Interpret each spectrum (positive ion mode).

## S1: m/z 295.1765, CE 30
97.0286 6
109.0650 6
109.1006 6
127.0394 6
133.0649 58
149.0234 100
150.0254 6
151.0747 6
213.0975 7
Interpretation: Formula candidates: C14H23N4O3+ (score 0.84, explains 86%). Top candidate: [M+H]+ of C14H22N4O3. Under C14H23N4O3+: peaks explained: 213.0975 C8H13N4O3+, 151.0747 C9H11O2+, 149.0234 C8H5O3+, 133.0649 C9H9O+, 127.0394 C6H7O3+, 109.1006 C8H13+, 109.0650 C7H9O+, 97.0286 C5H5O2+. Observed at 57 s.

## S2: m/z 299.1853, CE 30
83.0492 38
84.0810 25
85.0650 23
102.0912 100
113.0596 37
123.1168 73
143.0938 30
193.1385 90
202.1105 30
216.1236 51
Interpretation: Small ions: 123.1168 C9H15+, 113.0596 C6H9O2+, 102.0912 C5H12NO+, 85.0650 C5H9O+, 84.0810 C5H10N+, 83.0492 C5H7O+. The spectrum may be mixed. Observed at 57 s.

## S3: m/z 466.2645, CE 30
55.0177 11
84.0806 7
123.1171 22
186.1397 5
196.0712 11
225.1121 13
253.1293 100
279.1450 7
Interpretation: Small ions: 123.1171 C9H15+, 84.0806 C5H10N+, 55.0177 C3H3O+. Observed at 57 s.

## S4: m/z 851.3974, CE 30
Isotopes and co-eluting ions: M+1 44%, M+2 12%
437.1934 100 C24H30NaO6+
438.1968 6
Interpretation: Ion formula probably C48H60NaO12+. (p = 0.73). Observed at 57 s.

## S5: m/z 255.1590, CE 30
83.0855 28 C6H11+
109.1013 46 C8H13+
111.0805 49 C7H11O+
121.1009 40 C9H13+
123.1164 66 C9H15+
127.1113 100 C8H15O+
135.1171 33 C10H15+
141.1267 30 C9H17O+
153.1282 42
237.1853 46
Interpretation: Ion C14H23O4+, likely [M+H]+ of C14H22O4; structure open. (p = 0.83) The spectrum may be mixed. Observed at 58 s.

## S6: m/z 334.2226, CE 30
57.0336 32 C3H5O+
97.0645 100 C6H9O+
99.0438 46 C5H7O2+
101.0596 76 C5H9O2+
113.0599 78 C6H9O2+
115.0756 35 C6H11O2+
123.0807 41 C8H11O+
138.0728 32
169.0860 40 C9H13O3+
173.9490 33
Interpretation: Ion C16H32NO6+, likely [M+NH4]+ of C16H28O6; structure open. (p = 0.76) The spectrum may be mixed. Observed at 58 s.

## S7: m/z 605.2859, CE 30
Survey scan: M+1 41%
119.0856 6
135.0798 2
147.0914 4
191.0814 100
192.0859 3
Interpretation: Small ions: 119.0856 C9H11+. Formula candidates: C34H41N2O8+ (score 0.48, explains 77%). Observed at 58 s.

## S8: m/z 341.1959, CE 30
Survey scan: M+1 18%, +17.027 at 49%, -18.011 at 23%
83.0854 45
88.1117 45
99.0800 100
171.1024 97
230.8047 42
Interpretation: Ion formula probably C18H29O6+. This scan alone may not settle the call. Observed at 58 s.

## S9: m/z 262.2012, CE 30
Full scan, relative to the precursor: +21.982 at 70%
59.0490 31 C3H7O+
84.0807 72 C5H10N+
126.1280 17 C8H16N+
143.0712 15
144.1025 16 C7H14NO2+
162.1126 100 C7H16NO3+
174.1282 16 C12H16N+ (loss of CH12O4)
175.1343 23 C12H17N+•
183.1368 15 C11H19O2+ (loss of C2H9NO2)
239.7653 14
Interpretation: Ion formula probably C13H28NO4+. (p = 0.81). Observed at 58 s.

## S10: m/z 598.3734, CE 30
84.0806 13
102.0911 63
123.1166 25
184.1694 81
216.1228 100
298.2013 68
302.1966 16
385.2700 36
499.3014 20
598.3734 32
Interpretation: Small ions: 123.1166 C9H15+, 102.0911 C5H12NO+, 84.0806 C5H10N+. Observed at 58 s.

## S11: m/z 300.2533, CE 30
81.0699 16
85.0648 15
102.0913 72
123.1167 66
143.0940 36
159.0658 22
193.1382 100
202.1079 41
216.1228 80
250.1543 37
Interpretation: Ion formula probably C17H34NO3+. This scan alone may not settle the call. Some main peaks are unassigned, so the spectrum may be mixed. The spectrum may be mixed. Observed at 58 s.

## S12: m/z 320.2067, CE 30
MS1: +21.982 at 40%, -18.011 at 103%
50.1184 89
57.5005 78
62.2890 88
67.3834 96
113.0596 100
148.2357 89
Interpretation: The ion is C15H30NO6+. This scan alone may not settle the call. Some main peaks are unassigned, so the spectrum may be mixed. Observed at 58 s.

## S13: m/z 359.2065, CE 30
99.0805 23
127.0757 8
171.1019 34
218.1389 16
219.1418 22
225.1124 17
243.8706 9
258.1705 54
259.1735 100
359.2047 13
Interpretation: Ion formula probably C18H31O7+. Another ion of the same compound would help confirm this. The spectrum may be mixed. Observed at 58 s.

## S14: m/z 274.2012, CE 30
102.0914 100 C5H12NO+
107.0853 47 C8H11+
109.1014 36 C8H13+
113.0594 53 C6H9O2+
113.0948 33
114.0621 52
193.1223 61 C12H17O2+ (loss of C2H11NO2)
211.1334 50 C12H19O3+ (loss of C2H9NO)
239.1282 72
Interpretation: Ion formula probably C14H28NO4+. (p = 0.76) The spectrum may be mixed. Observed at 59 s.

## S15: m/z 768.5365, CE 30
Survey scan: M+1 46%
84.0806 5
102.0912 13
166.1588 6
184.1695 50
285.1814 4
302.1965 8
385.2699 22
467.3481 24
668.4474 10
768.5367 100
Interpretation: Small ions: 166.1588 C11H20N+, 102.0912 C5H12NO+, 84.0806 C5H10N+. Observed at 59 s.

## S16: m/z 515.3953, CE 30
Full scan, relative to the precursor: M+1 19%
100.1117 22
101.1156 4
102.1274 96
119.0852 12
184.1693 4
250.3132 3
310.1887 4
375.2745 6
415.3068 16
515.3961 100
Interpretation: Formula candidates: C30H51N4O3+ (score 0.78, explains 75%). Top candidate: [M+H]+ of C30H50N4O3. Under C30H51N4O3+: fragments: 415.3068 C24H39N4O2+, 375.2745 C21H35N4O2+, 119.0852 C9H11+, 102.1274 C6H16N+, 100.1117 C6H14N+. Observed at 59 s.

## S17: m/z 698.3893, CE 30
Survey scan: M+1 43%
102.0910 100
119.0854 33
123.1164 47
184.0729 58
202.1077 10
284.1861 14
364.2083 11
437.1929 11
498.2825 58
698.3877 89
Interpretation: Formula candidates: C39H56NO10+ (score 0.80, explains 90%). Under C39H56NO10+: fragments: 284.1861 C15H26NO4+, 202.1077 C9H16NO4+, 123.1164 C9H15+, 119.0854 C9H11+, 102.0910 C5H12NO+. Observed at 60 s.

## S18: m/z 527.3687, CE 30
102.0911 91 C5H12NO+
113.1070 25 C6H13N2+
119.9843 8
144.1016 49 C7H14NO2+
302.1959 13 C15H28NO5+
311.0902 9
527.3686 100 precursor
Interpretation: Ion formula probably C28H51N2O7+. (p = 0.78). Observed at 60 s.

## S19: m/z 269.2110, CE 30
83.0490 38 C5H7O+
95.0856 49 C7H11+
109.1010 66 C8H13+
111.0803 100 C7H11O+
135.1167 41 C10H15+
137.1318 47 C10H17+
153.1269 47 C10H17O+
183.1012 46 C10H15O3+ (loss of C6H14)
251.1998 47 C16H27O2+ (loss of H2O)
252.2336 48
Interpretation: Ion C16H29O3+, likely [M+H]+ of C16H28O3; structure open. (p = 0.79) The spectrum may be mixed. Observed at 60 s.

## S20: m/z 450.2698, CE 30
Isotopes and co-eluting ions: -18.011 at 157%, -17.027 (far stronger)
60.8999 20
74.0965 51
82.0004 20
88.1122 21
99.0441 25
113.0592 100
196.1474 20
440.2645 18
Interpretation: Formula candidates: C21H40NO9+ (score 0.64, explains 60%). Under C21H40NO9+: main product ions: 113.0592 C6H9O2+, 99.0441 C5H7O2+. Observed at 60 s.

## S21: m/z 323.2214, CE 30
83.0859 27 C6H11+
109.1016 39 C8H13+
123.1170 31 C9H15+
207.2063 26
270.2044 25
323.2206 100 precursor
Interpretation: Ion formula probably C19H31O4+. (p = 0.90) The spectrum may be mixed. Observed at 61 s.
Chance of each structure for C19H30O4 [M+H]+: CCCCC1CCC(C2(OC(=O)C=CC(=O)O)CCCC2)CC1 (0.26); CC(C)=CCCC(C)=CCCC(C)=CCOC(=O)CCC(=O)O (0.07); CC(C)C1CCC(C2(OC(=O)C=CC(=O)O)CCCCC2)CC1 (0.06); CC(C)(C)C1CCC(C2(OC(=O)C=CC(=O)O)CCCC2)CC1 (0.05); CC(C)CC1CCC(C2(OC(=O)C=CC(=O)O)CCCC2)CC1 (0.03); not listed (0.53)

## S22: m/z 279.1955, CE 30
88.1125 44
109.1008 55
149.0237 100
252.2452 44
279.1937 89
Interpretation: Ion formula probably C17H27O3+. The spectrum may be mixed. Observed at 61 s.

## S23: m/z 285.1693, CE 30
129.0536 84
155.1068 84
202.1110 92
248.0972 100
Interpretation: Ion formula probably C15H25O5+. This scan alone may not settle the call. The spectrum may be mixed. Observed at 62 s.

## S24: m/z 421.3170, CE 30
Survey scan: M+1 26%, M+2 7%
376.2593 100 C21H34N3O3+ (loss of C2H7N)
377.2608 5
Interpretation: Ion formula probably C23H41N4O3+. This scan alone may not settle the call. (p = 0.81). Observed at 62 s.

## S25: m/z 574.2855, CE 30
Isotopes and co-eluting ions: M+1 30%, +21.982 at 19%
115.0389 5 C5H7O3+
123.1166 38 C9H15+
129.0544 4 C6H9O3+
159.0648 41 C7H11O4+
176.0918 4 C7H14NO4+
216.1228 100 C10H18NO4+
225.1138 4
242.1395 6
360.1655 66 C16H26NO8+
574.2838 32 precursor
Interpretation: Ion formula probably C27H44NO12+. (p = 0.78). Observed at 62 s.

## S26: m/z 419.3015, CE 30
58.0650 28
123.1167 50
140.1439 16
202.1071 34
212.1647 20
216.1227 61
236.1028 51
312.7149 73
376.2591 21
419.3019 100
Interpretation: Small ions: 123.1167 C9H15+, 58.0650 C3H8N+. The spectrum may be mixed. Observed at 62 s.

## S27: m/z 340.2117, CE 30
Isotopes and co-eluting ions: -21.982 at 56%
87.9134 27
88.1116 41
149.0235 100 C8H5O3+
Interpretation: Ion formula probably C18H30NO5+. Likely class: Benzene and substituted derivatives. (p = 0.81). Observed at 62 s.

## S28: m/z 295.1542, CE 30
57.0696 2
133.0645 21 C9H9O+
149.0231 100 C8H5O3+
151.0751 2
277.2174 2
Interpretation: Ion C16H23O5+, likely [M+H]+ of C16H22O5; structure open. (p = 0.72) The spectrum may be mixed. Observed at 63 s.
Chance of each structure for C16H22O5 [M+H]+: Mono(2-ethyl-5-hydroxyhexyl)phthalate, CCC(CCC(C)O)COC(=O)c1ccccc1C(=O)O (0.16); butyl 2-butylperoxycarbonylbenzoate, CCCCOOC(=O)c1ccccc1C(=O)OCCCC (0.03); not listed (0.81)

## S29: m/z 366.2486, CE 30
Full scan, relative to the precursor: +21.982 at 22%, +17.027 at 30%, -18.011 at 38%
111.0444 9 C6H7O2+
143.0705 18 C7H11O3+
187.0966 100 C9H15O4+
261.1343 11
326.7485 7
Interpretation: Ion formula probably C17H36NO7+. (p = 0.64). Observed at 63 s.

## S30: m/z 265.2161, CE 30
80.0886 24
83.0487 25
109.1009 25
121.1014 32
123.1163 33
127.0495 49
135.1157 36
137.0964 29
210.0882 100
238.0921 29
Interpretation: Ion formula probably C17H29O2+. Observed at 63 s.

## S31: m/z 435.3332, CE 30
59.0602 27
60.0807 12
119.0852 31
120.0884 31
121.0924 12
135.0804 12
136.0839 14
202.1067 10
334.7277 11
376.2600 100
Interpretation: Precursor loses C3H9N to 376.2600. Small ions: 135.0804 C9H11O+, 119.0852 C9H11+, 60.0807 C3H10N+, 59.0602 C2H7N2+. The spectrum may be mixed. Observed at 63 s.

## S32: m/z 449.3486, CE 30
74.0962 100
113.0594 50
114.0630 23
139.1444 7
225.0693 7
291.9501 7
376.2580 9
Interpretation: Formula candidates: C25H45N4O3+ (score 0.69, explains 69%). Top candidate: [M+H]+ of C25H44N4O3. Under C25H45N4O3+: main product ions: 376.2580 C21H34N3O3+, 113.0594 C6H9O2+, 74.0962 C4H12N+. Observed at 63 s.

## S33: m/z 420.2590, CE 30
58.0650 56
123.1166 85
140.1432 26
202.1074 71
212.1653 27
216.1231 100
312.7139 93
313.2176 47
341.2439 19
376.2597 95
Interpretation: Small ions: 140.1432 C9H18N+, 123.1166 C9H15+, 58.0650 C3H8N+. The spectrum may be mixed. Observed at 63 s.

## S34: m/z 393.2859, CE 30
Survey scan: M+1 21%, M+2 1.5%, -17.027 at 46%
376.2594 100 C21H34N3O3+ (loss of NH3)
377.2624 5
Interpretation: Ion formula probably C21H37N4O3+. (p = 0.60). Observed at 64 s.
Chance of each structure for C21H33N3O3 [M+NH4]+: CC(C)(C)C(=O)Nc1cc(NC(=O)C(C)(C)C)cc(NC(=O)C(C)(C)C)c1 (0.46); not listed (0.54)

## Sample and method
Organism: Caenorhabditis elegans
Acquired on: Thermo Orbitrap ID-X Tribrid
Study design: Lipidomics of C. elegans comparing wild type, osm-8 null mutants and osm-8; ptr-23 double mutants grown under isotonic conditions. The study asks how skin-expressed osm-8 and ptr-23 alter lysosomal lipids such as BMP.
Sample metadata: genotype: osm-8(dr170) mutant; time: day 1 adult; material: whole worms (day 1 adults); method: positive mode lipidomics, C18; medium: NGM plates with OP50, 51 mM NaCl
Title: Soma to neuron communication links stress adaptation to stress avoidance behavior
